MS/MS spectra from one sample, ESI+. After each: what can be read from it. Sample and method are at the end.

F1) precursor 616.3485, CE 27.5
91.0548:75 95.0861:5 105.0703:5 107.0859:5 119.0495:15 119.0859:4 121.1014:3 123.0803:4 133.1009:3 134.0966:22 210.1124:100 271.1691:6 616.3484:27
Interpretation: Small ions: 134.0966 C9H12N+, 107.0859 C8H11+, 105.0703 C8H9+, 95.0861 C7H11+.

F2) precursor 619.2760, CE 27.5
164.0706:3 258.1371:3 259.1440:49[C15H19N2O2+] 285.1241:5[C16H17N2O3+] 380.1967:6[C22H26N3O3+] 382.2123:100[C22H28N3O3+] 408.1905:4 425.1948:4 426.2018:30[C23H28N3O5+] 456.2131:16[C24H30N3O6+] 589.2649:3 619.2761:68[C33H39N4O8+ precursor]
Interpretation: Ion formula probably C33H39N4O8+.

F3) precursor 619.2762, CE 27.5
284.1167:4 285.1231:60[C16H17N2O3+] 406.1757:46[C23H24N3O4+] 408.1916:46[C23H26N3O4+] 408.2462:2 436.1888:1 451.1740:4 452.1813:53[C24H26N3O6+] 482.1923:9[C25H28N3O7+] 589.2654:3[C32H37N4O7+ loss of CH2O] 619.2759:100[C33H39N4O8+ precursor]
Interpretation: Ion C33H39N4O8+, likely [M+H]+ of C33H38N4O8; structure open.

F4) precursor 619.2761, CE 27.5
151.0394:1 241.1336:1 285.1232:25[C16H17N2O3+] 322.1886:2 348.1703:6[C21H22N3O2+] 362.1861:12[C22H24N3O2+] 380.1987:3 404.1999:1 406.1757:44[C23H24N3O4+] 408.1915:15[C23H26N3O4+] 422.2071:8[C24H28N3O4+] 426.2035:1 451.1739:1 452.1814:40[C24H26N3O6+] 482.1891:1 483.2393:12 485.2556:11[C29H33N4O3+] 529.2440:3[C30H33N4O5+ loss of C3H6O3] 543.2639:1 545.2753:3[C31H37N4O5+ loss of C2H2O3] 589.2654:10[C32H37N4O7+ loss of CH2O] 619.2761:100[C33H39N4O8+ precursor]
Interpretation: Ion formula probably C33H39N4O8+.

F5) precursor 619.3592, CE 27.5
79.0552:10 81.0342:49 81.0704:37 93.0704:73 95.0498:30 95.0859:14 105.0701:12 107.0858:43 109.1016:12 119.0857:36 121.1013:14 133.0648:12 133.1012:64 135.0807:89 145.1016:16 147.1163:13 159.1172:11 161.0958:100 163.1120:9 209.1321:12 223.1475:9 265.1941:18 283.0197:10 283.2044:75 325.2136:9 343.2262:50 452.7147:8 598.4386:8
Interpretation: Small ions: 163.1120 C11H15O+, 161.0958 C11H13O+, 159.1172 C12H15+, 145.1016 C11H13+, 135.0807 C9H11O+, 133.1012 C10H13+, 121.1013 C9H13+, 119.0857 C9H11+, 109.1016 C8H13+, 107.0858 C8H11+, 105.0701 C8H9+, 95.0859 C7H11+, 93.0704 C7H9+, 81.0704 C6H9+.

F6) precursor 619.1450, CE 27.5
107.0495:87[C7H7O+] 119.0493:80[C8H7O+] 141.0545:14[C7H9O3+] 147.0440:64[C9H7O2+] 153.0544:29[C8H9O3+] 163.0390:23[C9H7O3+] 165.0547:19[C9H9O3+] 181.0497:48[C9H9O4+] 227.0699:11[C14H11O3+] 241.0858:19[C15H13O3+] 245.0806:100[C14H13O4+] 259.1435:25 269.0804:16[C16H13O4+] 287.0909:69[C16H15O5+] 299.0552:29[C16H11O6+] 313.0704:23[C17H13O6+] 317.0649:15[C16H13O7+] 331.0443:21[C16H11O8+] 333.0604:41[C16H13O8+] 345.0607:17[C17H13O8+] 375.0696:11 380.1975:15 382.2122:52 426.2020:51 437.0878:15[C23H17O9+] 451.0635:15 483.0914:36[C24H19O11+] 619.1432:65[C32H27O13+ precursor]
Interpretation: Ion formula probably C32H27O13+.

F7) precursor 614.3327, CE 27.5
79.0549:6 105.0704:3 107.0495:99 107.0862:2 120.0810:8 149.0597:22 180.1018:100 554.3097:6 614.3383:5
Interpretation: Small ions: 120.0810 C8H10N+, 107.0495 C7H7O+.

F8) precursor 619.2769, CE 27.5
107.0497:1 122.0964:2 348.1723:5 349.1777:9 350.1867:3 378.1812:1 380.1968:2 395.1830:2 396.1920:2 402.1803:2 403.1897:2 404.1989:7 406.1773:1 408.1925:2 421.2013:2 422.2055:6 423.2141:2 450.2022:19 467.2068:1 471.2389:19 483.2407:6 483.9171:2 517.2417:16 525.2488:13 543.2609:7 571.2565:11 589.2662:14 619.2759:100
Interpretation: Neutral losses: CH2O to 589.2662. Small ions: 122.0964 C8H12N+.

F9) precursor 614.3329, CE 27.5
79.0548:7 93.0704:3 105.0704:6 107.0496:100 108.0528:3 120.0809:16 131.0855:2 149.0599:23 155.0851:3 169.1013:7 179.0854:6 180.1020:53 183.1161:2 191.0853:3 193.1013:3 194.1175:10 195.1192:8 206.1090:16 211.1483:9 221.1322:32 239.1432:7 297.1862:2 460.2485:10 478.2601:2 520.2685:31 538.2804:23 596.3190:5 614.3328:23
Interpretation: Tentative formulas, best first: C34H48NO9+ (score 0.90, explains 87%). If C34H48NO9+: peaks explained: 538.2804 C31H40NO7+, 520.2685 C31H38NO6+, 239.1432 C17H19O+, 221.1322 C17H17+, 211.1483 C16H19+, 194.1175 C11H16NO2+, 180.1020 C10H14NO2+, 179.0854 C14H11+, 169.1013 C13H13+, 149.0599 C9H9O2+, 120.0809 C8H10N+, 107.0496 C7H7O+, 105.0704 C8H9+, 79.0548 C6H7+.

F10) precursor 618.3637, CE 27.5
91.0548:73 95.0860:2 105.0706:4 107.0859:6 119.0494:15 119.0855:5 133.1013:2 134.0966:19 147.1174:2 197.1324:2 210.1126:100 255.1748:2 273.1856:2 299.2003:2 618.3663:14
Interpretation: Small ions: 134.0966 C9H12N+, 107.0859 C8H11+.

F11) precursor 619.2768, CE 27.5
91.0544:2 210.1123:2 284.1159:4 285.1232:71[C16H17N2O3+] 391.1530:2 406.1761:58[C23H24N3O4+] 408.1918:55[C23H26N3O4+] 436.1878:2 451.1758:3[C26H27O7+] 452.1815:58[C24H26N3O6+] 482.1927:13[C25H28N3O7+] 589.2676:3[C32H37N4O7+ loss of CH2O] 619.2763:100[C33H39N4O8+ precursor]
Interpretation: Ion C33H39N4O8+, likely [M+H]+ of C33H38N4O8; structure open.

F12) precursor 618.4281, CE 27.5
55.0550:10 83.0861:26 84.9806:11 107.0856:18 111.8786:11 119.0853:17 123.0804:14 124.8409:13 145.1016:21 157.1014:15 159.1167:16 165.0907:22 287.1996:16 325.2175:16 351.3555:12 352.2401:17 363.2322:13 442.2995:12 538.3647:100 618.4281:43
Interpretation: Tentative formulas, best first: C36H61NO5P+ (score 0.20, explains 74%). Small ions: 159.1167 C12H15+, 157.1014 C12H13+, 145.1016 C11H13+, 123.0804 C8H11O+, 119.0853 C9H11+, 107.0856 C8H11+, 83.0861 C6H11+.

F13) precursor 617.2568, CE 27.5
93.0705:4[C7H9+] 105.0702:9[C8H9+] 107.0861:5[C8H11+] 119.0856:15[C9H11+] 133.1012:5[C10H13+] 143.0856:5[C11H11+] 157.1009:10[C12H13+] 169.1010:12[C13H13+] 171.1171:9[C13H15+] 182.1086:5 183.1171:4 187.1113:4 193.1015:4[C15H13+] 197.1327:28[C15H17+] 207.1185:4 249.1633:9[C19H21+] 277.1580:5[C20H21O+] 295.1692:9[C20H23O2+] 317.1519:4[C20H22NaO2+] 377.1721:39[C22H26NaO4+] 395.1348:5[C19H23O9+] 395.1824:76[C22H28NaO5+] 437.1936:59[C24H30NaO6+] 455.2035:37[C24H32NaO7+] 497.1455:5 497.2145:96[C26H34NaO8+] 557.2360:100[C28H38NaO10+ loss of C2H4O2] 617.2556:57[C30H42NaO12+ precursor]
Interpretation: Tentatively 20-Deacetyltaxachitriene A, CC(=O)OC1=C(C)C(OC(C)=O)CC(O)C(CO)=CC(OC(C)=O)C2CC(OC(C)=O)C(C)=C(C1OC(C)=O)C2(C)C or a related isomer (C30H42O12, [M+Na]+).

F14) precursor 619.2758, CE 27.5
284.1139:4[C13H18NO6+] 285.1230:77[C16H17N2O3+] 406.1761:60[C23H24N3O4+] 408.1913:63[C23H26N3O4+] 436.1833:2 451.1726:2 452.1815:58[C24H26N3O6+] 482.1929:11[C25H28N3O7+] 589.2645:5[C32H37N4O7+ loss of CH2O] 619.2757:100[C33H39N4O8+ precursor]
Interpretation: Ion C33H39N4O8+, likely [M+H]+ of C33H38N4O8; structure open.

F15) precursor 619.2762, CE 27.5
284.1183:4[C19H14N3+] 285.1231:71[C16H17N2O3+] 391.1551:2 406.1756:56[C23H24N3O4+] 408.1913:56[C23H26N3O4+] 426.2040:2 451.1739:2 452.1811:62[C24H26N3O6+] 482.1900:11 589.2668:2 619.2759:100[C33H39N4O8+ precursor]
Interpretation: Ion C33H39N4O8+, likely [M+H]+ of C33H38N4O8; structure open.

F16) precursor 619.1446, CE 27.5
107.0496:41[C7H7O+] 119.0492:26[C8H7O+] 123.0443:8[C7H7O2+] 137.0234:50[C7H5O3+] 137.0594:4 141.0544:4 147.0442:22[C9H7O2+] 153.0544:11[C8H9O3+] 163.0390:10[C9H7O3+] 165.0552:13[C9H9O3+] 181.0493:10[C9H9O4+] 209.0445:3 227.0706:3 229.0854:4 241.0847:3 245.0808:100[C14H13O4+] 259.0971:3 269.0812:8[C16H13O4+] 273.0762:30[C15H13O5+] 287.0911:31[C16H15O5+] 299.0537:4 301.0712:7[C16H13O6+] 329.0657:8[C17H13O7+] 347.0771:3 465.0805:14 477.0818:7[C25H17O10+] 483.0917:21[C24H19O11+] 619.1419:7[C32H27O13+ precursor]
Interpretation: Ion formula probably C32H27O13+.

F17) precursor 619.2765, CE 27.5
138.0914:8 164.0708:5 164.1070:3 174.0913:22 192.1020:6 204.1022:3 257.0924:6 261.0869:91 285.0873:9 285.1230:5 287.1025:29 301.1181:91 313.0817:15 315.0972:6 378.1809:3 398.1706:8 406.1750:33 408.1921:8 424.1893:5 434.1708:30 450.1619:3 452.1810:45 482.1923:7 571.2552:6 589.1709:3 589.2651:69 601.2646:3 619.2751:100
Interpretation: Tentative formulas, best first: C33H39N4O8+ (score 0.26, explains 100%). Neutral losses: CH2O to 589.2651. Small ions: 138.0914 C8H12NO+.

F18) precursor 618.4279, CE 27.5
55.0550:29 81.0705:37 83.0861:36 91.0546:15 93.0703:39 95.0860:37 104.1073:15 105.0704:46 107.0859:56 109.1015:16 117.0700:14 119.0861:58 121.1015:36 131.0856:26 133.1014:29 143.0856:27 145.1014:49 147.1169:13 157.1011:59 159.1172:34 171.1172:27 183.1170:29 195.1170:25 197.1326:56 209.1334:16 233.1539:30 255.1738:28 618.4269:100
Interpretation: Tentative formulas, best first: C36H61NO5P+ (score 0.35, explains 91%). Small ions: 171.1172 C13H15+, 159.1172 C12H15+, 157.1011 C12H13+, 147.1169 C11H15+, 145.1014 C11H13+, 143.0856 C11H11+, 133.1014 C10H13+, 131.0856 C10H11+, 121.1015 C9H13+, 119.0861 C9H11+, 117.0700 C9H9+, 109.1015 C8H13+, 107.0859 C8H11+, 105.0704 C8H9+, 104.1073 C5H14NO+, 95.0860 C7H11+, 93.0703 C7H9+, 91.0546 C7H7+, 83.0861 C6H11+. Commonly read as 104.1073 (choline), 91.0546 (benzyl or tropylium), though other structures fit.

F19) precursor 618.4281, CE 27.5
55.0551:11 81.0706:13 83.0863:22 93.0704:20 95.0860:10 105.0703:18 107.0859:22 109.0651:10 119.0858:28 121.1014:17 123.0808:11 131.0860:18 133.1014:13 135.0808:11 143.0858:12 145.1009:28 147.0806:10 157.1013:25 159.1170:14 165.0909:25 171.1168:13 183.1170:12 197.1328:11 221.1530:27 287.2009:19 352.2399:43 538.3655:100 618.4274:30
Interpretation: Small ions: 171.1168 C13H15+, 159.1170 C12H15+, 157.1013 C12H13+, 145.1009 C11H13+, 143.0858 C11H11+, 135.0808 C9H11O+, 133.1014 C10H13+, 131.0860 C10H11+, 123.0808 C8H11O+, 121.1014 C9H13+, 119.0858 C9H11+, 109.0651 C7H9O+, 107.0859 C8H11+, 105.0703 C8H9+, 95.0860 C7H11+, 93.0704 C7H9+.

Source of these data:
Study organism: Taxus wallichiana var. chinensis
Instrument: Q Exactive
Dataset: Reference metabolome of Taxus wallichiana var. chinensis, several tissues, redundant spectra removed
